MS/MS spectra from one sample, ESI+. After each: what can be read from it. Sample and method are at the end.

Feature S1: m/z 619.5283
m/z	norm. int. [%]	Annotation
95.0852	21	C7H11+
97.1009	14	C7H13+
107.0854	7	C8H11+
109.1010	17	C8H13+
111.1168	9	C8H15+
121.1011	14	C9H13+
123.1167	12	C9H15+
133.1012	7	C10H13+
135.1169	12	C10H15+
137.1324	8	C10H17+
147.1168	7	C11H15+
149.1325	9	C11H17+
151.1482	6	C11H19+
161.1326	6	C12H17+
263.2368	11	C18H31O+
337.2734	9	C21H37O3+
339.2887	9	C21H39O3+
509.4715	9	C36H61O+ (C3H10O4 lost)
527.4819	64	C36H63O2+ (C3H8O3 lost)
545.4926	64	C36H65O3+ (C3H6O2 lost)
601.5187	46	C39H69O4+ (H2O lost)
619.5292	100	C39H71O5+ precursor
Which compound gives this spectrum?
C39H71O5+; most likely C39H70O5 as [M+H]+. No structure assigned. Estimated probability 0.85. Observed at 1351 s.

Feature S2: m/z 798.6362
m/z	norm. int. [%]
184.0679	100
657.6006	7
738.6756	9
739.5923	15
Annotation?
Best ion formula, uncertain: C46H89NO7P+. Some main peaks are unassigned, so the spectrum may be mixed. Observed at 1351 s.

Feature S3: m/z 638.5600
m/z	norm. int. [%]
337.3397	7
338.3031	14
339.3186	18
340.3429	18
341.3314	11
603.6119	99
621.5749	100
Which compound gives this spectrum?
Likely inorganic or metal-containing ion. This scan alone may not settle the call. Estimated probability 0.78. Observed at 1352 s.

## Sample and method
MS platform: LTQ Velos ETD
This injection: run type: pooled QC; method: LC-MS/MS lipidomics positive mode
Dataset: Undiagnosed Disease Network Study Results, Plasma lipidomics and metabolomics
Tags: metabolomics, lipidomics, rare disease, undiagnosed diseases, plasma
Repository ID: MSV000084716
